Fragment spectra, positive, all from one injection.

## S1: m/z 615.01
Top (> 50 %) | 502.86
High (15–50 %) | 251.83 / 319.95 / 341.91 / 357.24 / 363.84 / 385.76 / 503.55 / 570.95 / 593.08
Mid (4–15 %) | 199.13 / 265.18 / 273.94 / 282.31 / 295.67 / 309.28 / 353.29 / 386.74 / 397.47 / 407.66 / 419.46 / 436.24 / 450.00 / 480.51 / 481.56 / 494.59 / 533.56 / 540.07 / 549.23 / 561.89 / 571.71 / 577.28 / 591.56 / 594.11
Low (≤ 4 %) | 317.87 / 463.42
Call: Likely inorganic or metal-containing ion. (p = 0.65). RT 47.3 min.

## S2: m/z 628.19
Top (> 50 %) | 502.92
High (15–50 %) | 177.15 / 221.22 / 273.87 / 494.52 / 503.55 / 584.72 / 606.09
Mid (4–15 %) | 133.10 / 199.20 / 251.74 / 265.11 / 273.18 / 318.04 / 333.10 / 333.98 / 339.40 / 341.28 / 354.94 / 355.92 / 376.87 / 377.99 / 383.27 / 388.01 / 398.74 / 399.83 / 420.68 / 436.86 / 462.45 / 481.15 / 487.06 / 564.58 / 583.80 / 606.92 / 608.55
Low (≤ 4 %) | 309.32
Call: Best ion formula, uncertain: C27H34NO16+. RT 46.4 min.

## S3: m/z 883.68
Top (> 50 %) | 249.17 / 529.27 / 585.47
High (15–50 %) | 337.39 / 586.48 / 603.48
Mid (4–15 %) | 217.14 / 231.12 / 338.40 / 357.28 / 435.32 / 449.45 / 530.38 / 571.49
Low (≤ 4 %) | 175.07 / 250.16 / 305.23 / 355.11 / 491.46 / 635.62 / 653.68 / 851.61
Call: Best ion formula, uncertain: C56H92NaO6+. Another ion of the same compound would help confirm this. RT 44.1 min.

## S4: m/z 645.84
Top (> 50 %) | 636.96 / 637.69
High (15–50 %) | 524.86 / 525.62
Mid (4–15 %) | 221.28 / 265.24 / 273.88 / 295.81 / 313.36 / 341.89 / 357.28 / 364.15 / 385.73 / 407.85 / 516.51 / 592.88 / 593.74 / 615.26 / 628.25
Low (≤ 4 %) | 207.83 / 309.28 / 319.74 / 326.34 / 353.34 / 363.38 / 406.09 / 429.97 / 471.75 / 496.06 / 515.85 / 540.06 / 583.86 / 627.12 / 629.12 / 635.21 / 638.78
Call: Likely inorganic or metal-containing ion. (p = 0.65). RT 49.1 min.

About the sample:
Organism: Halococcoides cellulosivorans
Instrument: LTQ XL
Material: archaeal biomass lipid extract
Setting: hypersaline lake isolate
Data set: Lipidome of archaea From Hypersaline Lakes2
Tags: amylolytic natronoarchaea, sulfur-respiring haloarchaea, hypersaline lakes, lipids, archaea
